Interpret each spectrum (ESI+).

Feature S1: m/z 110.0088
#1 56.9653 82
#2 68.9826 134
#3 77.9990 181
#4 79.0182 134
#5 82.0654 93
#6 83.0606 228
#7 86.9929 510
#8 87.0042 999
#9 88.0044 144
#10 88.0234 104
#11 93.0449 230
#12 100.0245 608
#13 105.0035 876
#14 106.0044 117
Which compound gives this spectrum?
Probably not a sample metabolite as such: magnesium adduct ion, MgC3H4NO2+. It comes off at 0.4 min.

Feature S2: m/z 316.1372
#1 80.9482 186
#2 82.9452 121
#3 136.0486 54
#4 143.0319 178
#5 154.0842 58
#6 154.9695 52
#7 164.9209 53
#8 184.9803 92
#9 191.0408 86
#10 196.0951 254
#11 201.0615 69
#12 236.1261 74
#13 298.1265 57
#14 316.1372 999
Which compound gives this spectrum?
[M+Na]+ of C12H23NO7; probably CC(C)CC(NC(C=O)C(O)C(O)C(O)CO)C(=O)O or a near isomer. Class: Carboxylic acids and derivatives. It comes off at 0.4 min.
Chance of each structure for C12H23NO7 [M+Na]+: CC(C)CC(NC(C=O)C(O)C(O)C(O)CO)C(=O)O (0.24); CCC(C)C(NC(C=O)C(O)C(O)C(O)CO)C(=O)O (in silico) (0.04); none of these (0.72)
Peaks: m/z 143.0319 C4H8NaO4+; m/z 154.0842 C6H13NNaO2+; m/z 196.0951 C8H15NNaO3+; m/z 236.1261 C11H19NNaO3+ (CH4O4 lost); m/z 298.1265 C12H21NNaO6+ (H2O lost); m/z 316.1372 C12H23NNaO7+ (precursor)

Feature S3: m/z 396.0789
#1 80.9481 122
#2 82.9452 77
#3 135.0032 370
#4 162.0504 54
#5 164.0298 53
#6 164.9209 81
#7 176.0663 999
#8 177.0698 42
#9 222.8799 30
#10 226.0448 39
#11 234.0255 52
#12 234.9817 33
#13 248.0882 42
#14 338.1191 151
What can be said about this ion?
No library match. Formula candidates: C15H20FKN3O4S+ (score 0.44, explains 67%); C17H19ClN3O4S+ (score 0.20, explains 57%). It comes off at 0.4 min.

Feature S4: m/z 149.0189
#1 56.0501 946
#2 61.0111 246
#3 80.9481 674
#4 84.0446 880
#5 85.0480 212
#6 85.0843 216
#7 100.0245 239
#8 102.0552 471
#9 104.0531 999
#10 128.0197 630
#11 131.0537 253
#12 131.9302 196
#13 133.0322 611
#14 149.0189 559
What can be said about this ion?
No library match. Formula: undetermined. It comes off at 0.5 min.

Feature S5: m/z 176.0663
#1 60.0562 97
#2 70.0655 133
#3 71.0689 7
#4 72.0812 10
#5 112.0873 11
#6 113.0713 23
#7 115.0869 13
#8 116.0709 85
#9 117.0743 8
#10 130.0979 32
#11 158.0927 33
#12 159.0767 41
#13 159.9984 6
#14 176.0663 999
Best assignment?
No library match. Formula: undetermined. Low-mass fragments fit 113.0713 C5H9N2O+. It comes off at 0.4 min.

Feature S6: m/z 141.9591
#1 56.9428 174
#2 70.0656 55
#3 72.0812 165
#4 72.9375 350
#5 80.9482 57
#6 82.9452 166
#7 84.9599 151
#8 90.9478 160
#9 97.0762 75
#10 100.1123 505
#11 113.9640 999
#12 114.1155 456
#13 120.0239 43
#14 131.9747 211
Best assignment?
Reads as inorganic or metal-containing ion. It comes off at 0.4 min.

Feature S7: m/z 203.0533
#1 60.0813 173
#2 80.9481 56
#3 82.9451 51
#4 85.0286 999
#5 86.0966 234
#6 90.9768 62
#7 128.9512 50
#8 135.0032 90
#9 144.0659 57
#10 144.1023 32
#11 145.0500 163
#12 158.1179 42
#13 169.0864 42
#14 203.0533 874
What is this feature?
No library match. Formula: undetermined. Low-mass fragments fit 85.0286 C4H5O2+. Commonly read as 85.0286 (the acylcarnitine marker), though other structures fit. It comes off at 0.4 min.

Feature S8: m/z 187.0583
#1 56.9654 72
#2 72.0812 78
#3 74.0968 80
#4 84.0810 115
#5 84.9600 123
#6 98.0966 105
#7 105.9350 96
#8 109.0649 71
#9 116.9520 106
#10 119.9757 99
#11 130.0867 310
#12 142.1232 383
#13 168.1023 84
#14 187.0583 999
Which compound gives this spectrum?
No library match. Formula: undetermined. Low-mass fragments fit 109.0649 C7H9O+. It comes off at 0.4 min.

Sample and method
Organism or sample type: Homo sapiens
Mass spectrometer: Q Exactive
Material: serum
Project: U19 T1000 Serum Untargeted Metabolomics
Accession: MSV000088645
